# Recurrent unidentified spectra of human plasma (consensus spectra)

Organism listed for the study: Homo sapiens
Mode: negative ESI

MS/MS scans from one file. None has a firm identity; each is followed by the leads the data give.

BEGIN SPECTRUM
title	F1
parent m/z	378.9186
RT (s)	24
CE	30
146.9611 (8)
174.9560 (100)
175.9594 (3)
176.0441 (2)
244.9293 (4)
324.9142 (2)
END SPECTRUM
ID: Likely inorganic or metal-containing ion.

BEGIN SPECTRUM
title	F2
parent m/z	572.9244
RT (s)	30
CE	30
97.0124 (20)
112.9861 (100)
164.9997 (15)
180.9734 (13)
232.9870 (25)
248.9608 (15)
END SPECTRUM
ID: Likely inorganic or metal-containing ion.

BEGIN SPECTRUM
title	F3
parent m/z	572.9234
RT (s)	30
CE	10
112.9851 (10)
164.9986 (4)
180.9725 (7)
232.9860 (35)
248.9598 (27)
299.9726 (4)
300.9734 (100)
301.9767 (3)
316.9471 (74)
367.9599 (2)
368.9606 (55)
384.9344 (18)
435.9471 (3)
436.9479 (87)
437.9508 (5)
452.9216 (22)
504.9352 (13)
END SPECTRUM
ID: Likely inorganic or metal-containing ion.

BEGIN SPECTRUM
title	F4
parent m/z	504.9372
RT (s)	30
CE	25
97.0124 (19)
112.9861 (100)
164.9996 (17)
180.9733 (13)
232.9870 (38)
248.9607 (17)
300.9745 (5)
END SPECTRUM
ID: Reads as salt cluster ion (C10H10O10F6NaK2-).

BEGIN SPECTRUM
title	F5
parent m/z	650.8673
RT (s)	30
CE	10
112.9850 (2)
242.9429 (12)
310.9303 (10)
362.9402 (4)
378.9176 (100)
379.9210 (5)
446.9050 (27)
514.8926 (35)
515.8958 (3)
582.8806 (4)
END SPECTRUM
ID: Likely inorganic or metal-containing ion.

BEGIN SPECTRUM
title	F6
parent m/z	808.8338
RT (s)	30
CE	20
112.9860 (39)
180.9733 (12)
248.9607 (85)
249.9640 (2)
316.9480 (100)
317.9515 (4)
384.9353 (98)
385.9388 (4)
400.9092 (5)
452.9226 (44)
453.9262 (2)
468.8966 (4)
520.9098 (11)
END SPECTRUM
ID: Reads as salt cluster ion (C12H12O24Na10K-).

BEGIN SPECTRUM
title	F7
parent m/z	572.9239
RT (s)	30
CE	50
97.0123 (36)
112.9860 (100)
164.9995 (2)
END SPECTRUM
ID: Likely inorganic or metal-containing ion. A better scan would help confirm this.

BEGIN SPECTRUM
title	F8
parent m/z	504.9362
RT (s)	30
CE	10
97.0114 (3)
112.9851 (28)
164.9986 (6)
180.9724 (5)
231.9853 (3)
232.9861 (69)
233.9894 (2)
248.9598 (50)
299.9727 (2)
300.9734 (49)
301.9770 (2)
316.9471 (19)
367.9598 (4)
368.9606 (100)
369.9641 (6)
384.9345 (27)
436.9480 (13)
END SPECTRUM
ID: Reads as salt cluster ion (C10H10O10F6NaK2-).

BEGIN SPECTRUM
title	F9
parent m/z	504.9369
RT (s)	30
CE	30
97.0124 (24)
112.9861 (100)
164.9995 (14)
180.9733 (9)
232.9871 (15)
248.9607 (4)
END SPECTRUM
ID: Reads as salt cluster ion (C10H10O10F6NaK2-).

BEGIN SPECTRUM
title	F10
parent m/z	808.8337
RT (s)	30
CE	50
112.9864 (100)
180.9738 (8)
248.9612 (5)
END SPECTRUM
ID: Reads as salt cluster ion (C12H12O24Na10K-). A better scan would help confirm this.

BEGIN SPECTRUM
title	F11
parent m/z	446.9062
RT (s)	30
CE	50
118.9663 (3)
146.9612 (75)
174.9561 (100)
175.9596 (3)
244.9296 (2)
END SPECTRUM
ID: Likely inorganic or metal-containing ion. A better scan would help confirm this.

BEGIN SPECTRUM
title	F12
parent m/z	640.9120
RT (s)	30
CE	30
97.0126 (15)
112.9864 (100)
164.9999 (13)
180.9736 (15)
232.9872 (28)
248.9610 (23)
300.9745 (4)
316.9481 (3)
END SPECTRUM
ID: Likely inorganic or metal-containing ion.

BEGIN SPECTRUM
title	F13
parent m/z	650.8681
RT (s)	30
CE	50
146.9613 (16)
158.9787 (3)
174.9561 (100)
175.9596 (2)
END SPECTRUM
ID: Likely inorganic or metal-containing ion.

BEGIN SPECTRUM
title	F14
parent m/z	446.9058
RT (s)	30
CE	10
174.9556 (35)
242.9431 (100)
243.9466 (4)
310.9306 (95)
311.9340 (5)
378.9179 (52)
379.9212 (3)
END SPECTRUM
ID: Likely inorganic or metal-containing ion.

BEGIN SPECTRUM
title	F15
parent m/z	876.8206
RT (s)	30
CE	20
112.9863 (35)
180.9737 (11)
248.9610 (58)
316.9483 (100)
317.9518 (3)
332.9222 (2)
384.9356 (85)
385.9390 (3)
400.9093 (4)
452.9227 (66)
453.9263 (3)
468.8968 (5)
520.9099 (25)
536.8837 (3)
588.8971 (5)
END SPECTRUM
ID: Reads as salt cluster ion (C13H13O26Na11K-).

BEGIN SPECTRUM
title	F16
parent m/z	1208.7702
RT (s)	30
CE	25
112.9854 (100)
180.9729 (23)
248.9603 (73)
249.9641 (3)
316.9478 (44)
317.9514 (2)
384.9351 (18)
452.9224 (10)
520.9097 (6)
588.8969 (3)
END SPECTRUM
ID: Reads as salt cluster ion (C17H22O35Na15K2-).

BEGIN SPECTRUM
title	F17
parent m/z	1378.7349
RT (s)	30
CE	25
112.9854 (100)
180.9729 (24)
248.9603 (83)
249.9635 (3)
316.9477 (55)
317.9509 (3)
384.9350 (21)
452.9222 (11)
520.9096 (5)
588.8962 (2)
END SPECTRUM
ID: Reads as salt cluster ion (C18H4O24SF27Na10-).

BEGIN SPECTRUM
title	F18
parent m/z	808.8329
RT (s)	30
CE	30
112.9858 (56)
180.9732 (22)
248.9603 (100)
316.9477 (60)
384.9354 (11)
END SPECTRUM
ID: Reads as salt cluster ion (C12H12O24Na10K-).

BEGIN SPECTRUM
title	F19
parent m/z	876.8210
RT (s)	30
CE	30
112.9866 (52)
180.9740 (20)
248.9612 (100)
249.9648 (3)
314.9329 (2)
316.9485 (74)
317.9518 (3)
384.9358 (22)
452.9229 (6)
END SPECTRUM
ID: Reads as salt cluster ion (C13H13O26Na11K-).

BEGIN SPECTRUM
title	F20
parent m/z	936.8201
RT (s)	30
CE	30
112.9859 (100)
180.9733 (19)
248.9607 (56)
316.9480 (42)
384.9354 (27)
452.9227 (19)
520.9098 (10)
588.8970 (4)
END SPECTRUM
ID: Reads as salt cluster ion (C13H18O27Na11K2-).

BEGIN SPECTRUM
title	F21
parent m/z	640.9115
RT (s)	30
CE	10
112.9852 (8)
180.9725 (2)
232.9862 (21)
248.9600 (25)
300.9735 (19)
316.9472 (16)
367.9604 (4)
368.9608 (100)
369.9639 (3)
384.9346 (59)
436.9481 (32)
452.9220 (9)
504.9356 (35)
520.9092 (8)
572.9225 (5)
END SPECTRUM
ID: Likely inorganic or metal-containing ion.

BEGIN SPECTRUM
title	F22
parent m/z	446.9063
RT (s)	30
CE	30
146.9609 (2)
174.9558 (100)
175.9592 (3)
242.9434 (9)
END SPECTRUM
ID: Likely inorganic or metal-containing ion. A better scan would help confirm this.
